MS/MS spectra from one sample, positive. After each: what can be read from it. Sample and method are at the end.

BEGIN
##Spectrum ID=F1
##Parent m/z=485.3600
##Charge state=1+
81.070 ... 1 "C6H9+"
85.076 ... 3
95.085 ... 2 "C7H11+"
109.101 ... 1 "C8H13+"
165.091 ... 3 "C10H13O2+"
197.081 ... 5 "C10H13O4+"
321.276 ... 29 "C19H38NaO2+"
322.279 ... 10
323.287 ... 1
485.358 ... 100 "precursor"
END
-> Ion C29H50NaO4+, likely [M+Na]+ of C29H50O4; structure open. This ion alone may not settle the call. Retention time: 343 s.

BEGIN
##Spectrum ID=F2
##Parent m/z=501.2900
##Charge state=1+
81.071 ... 44 "C6H9+"
87.093 ... 50
89.061 ... 43
95.086 ... 61 "C7H11+"
109.102 ... 52 "C8H13+"
112.087 ... 63
165.091 ... 73 "C10H13O2+"
321.276 ... 100 "C19H38NaO2+"
444.367 ... 56
483.345 ... 73
END
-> Ion formula probably C24H47NaO7P+. This ion alone may not settle the call. Retention time: 344 s.

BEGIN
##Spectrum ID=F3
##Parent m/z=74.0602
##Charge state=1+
56.050 ... 45 "C3H6N+ (loss of H2O)"
57.034 ... 4 "C3H5O+ (loss of NH3)"
57.045 ... 2
57.053 ... 2
58.029 ... 3 "C2H4NO+ (loss of CH4)"
74.060 ... 100 "precursor"
END
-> Composition C3H8NO+; not identified further. Possibly formed in the source. Retention time: 344 s.

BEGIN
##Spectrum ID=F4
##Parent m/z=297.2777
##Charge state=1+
57.070 ... 69 "C4H9+"
69.070 ... 98 "C5H9+"
81.070 ... 84 "C6H9+"
83.086 ... 94 "C6H11+"
95.085 ... 91 "C7H11+"
97.101 ... 88 "C7H13+"
121.101 ... 91 "C9H13+"
135.117 ... 95 "C10H15+"
247.242 ... 100 "C18H31+ (loss of CH6O2)"
265.252 ... 63 "C18H33O+ (loss of CH4O)"
END
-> Tentatively the lipid FA 18:1 methyl ester (C19H36O2, [M+H]+). Retention time: 345 s.

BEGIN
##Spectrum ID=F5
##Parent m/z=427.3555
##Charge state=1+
69.070 ... 24 "C5H9+"
83.086 ... 11 "C6H11+"
95.085 ... 6 "C7H11+"
97.101 ... 6 "C7H13+"
149.096 ... 7 "C10H13O+"
165.091 ... 100 "C10H13O2+"
166.094 ... 12
177.091 ... 6 "C11H13O2+"
191.107 ... 6 "C12H15O2+"
205.122 ... 10 "C13H17O2+"
END
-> Ion C29H47O2+, likely [M+H]+ of C29H46O2; structure open. Retention time: 346 s.
Candidates for C29H46O2 [M+H]+, with the chance of each: 0.49 CC(C)=CCCC(C)=CCCC(C)CCCC1(C)CCc2c(C)c(O)c(C)c(C)c2O1; 0.51 not listed

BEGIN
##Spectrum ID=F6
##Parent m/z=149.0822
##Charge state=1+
67.029 ... 100 "C3H3N2+ (loss of C4H6N2)"
68.050 ... 5 "C4H6N+ (loss of C3H3N3)"
107.060 ... 5 "C6H7N2+ (loss of CH2N2)"
108.056 ... 5 "C5H6N3+ (loss of C2H3N)"
108.068 ... 10
109.076 ... 9 "C6H9N2+ (loss of CN2)"
110.071 ... 8 "C5H8N3+ (loss of C2HN)"
111.079 ... 13
122.071 ... 8 "C6H8N3+ (loss of HCN)"
149.082 ... 17 "precursor"
END
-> Ion C7H9N4+, likely [M+H]+ of C7H8N4; structure open. Retention time: 346 s.
Candidates for C7H8N4 [M+H]+, with the chance of each: 0.22 (2,6-dimethylpyrimidin-4-yl)cyanamide, Cc1cc(NC#N)nc(C)n1; 0.14 (4,6-Dimethylpyrimidin-2-yl)cyanamide, Cc1cc(C)nc(NC#N)n1; 0.10 5,7-dimethyl-[1,2,4]triazolo[1,5-a]pyrimidine, Cc1cc(C)n2ncnc2n1; 0.54 not listed

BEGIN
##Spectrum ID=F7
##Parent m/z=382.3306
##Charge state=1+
55.055 ... 5 "C4H7+"
72.081 ... 100 "C4H10N+"
73.084 ... 5
81.070 ... 5 "C6H9+"
87.044 ... 8 "C4H7O2+"
95.085 ... 5 "C7H11+"
118.086 ... 90 "C5H12NO2+"
119.090 ... 5
END
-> Tentatively the lipid FA 18:1 amide of valine (C23H43NO3, [M+H]+). Retention time: 346 s.

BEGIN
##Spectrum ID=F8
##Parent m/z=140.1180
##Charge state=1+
56.050 ... 8 "C3H6N+ (loss of C4H8N2)"
58.029 ... 12
95.060 ... 8 "C5H7N2+ (loss of C2H7N)"
97.076 ... 12 "C5H9N2+ (loss of C2H5N)"
98.071 ... 100 "C4H8N3+ (loss of C3H6)"
99.055 ... 17
99.092 ... 8 "C5H11N2+ (loss of C2H3N)"
113.964 ... 9
122.071 ... 52
140.118 ... 22 "precursor"
END
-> Ion C7H14N3+, likely [M+H]+ of C7H13N3; structure open. Retention time: 347 s.

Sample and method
Organism or sample type: Mus musculus
Mass spectrometer: Q Exactive
Preparation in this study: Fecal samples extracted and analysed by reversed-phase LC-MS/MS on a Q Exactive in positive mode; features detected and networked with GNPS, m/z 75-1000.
Run details: material: feces; medium: high-fat diet; health: obstructive sleep apnea model; genotype: Ldlr knockout; method: RPLC positive mode Q Exactive; treatment: intermittent hypoxia and hypercapnia; time: age 14 weeks
Dataset: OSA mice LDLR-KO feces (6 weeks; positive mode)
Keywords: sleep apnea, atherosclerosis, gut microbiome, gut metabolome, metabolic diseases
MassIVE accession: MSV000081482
